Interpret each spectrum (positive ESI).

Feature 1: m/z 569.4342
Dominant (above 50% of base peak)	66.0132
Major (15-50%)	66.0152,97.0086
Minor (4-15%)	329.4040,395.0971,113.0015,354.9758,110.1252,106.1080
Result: Composition C35H62KO3+; not identified further. Another ion of the same compound would help confirm this. Much of the strong signal is not assigned to this ion. Elutes at 24.0 min. Energy setting: 27.5.

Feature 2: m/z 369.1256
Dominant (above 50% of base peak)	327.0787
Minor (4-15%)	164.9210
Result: Tentatively 2-Isopropylphenyl diphenyl phosphate, CC(C)c1ccccc1OP(=O)(Oc1ccccc1)Oc1ccccc1 (C21H21O4P, [M+H]+). Class: Organic phosphoric acids and derivatives. Estimated probability 0.57. Elutes at 24.0 min. Energy setting: 27.5.
Possible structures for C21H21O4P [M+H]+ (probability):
  0.57 2-Isopropylphenyl diphenyl phosphate, CC(C)c1ccccc1OP(=O)(Oc1ccccc1)Oc1ccccc1
  0.16 diphenyl (4-propan-2-ylphenyl) phosphate, CC(C)c1ccc(OP(=O)(Oc2ccccc2)Oc2ccccc2)cc1
  0.27 other

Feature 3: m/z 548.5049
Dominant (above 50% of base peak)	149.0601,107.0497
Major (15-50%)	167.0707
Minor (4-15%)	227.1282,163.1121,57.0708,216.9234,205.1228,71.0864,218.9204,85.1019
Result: Main product ions: 149.0601 C9H9O2+, 107.0497 C7H7O+. Likely Irganox 1076, CCCCCCCCCCCCCCCCCCOC(=O)CCc1cc(C(C)(C)C)c(O)c(C(C)(C)C)c1 or a close isomer (C35H62O3, [M+NH4]+). Class: Fatty Acyls. Estimated probability 0.83. Elutes at 24.0 min. Energy setting: 27.5.
Possible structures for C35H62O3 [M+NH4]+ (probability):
  0.83 Irganox 1076, CCCCCCCCCCCCCCCCCCOC(=O)CCc1cc(C(C)(C)C)c(O)c(C(C)(C)C)c1
  0.17 other

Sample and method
Organism: Homo sapiens
Acquired on: Thermo Q Exactive Orbitrap
Study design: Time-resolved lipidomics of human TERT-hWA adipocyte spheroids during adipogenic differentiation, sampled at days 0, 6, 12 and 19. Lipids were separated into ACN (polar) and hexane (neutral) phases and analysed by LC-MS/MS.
Material: Adipocyte spheroids
Method: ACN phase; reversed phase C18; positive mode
Strain: TERT-hWA
Time: day 19
Treatment: adipogenic differentiation cocktail
Extract: ACN phase
Data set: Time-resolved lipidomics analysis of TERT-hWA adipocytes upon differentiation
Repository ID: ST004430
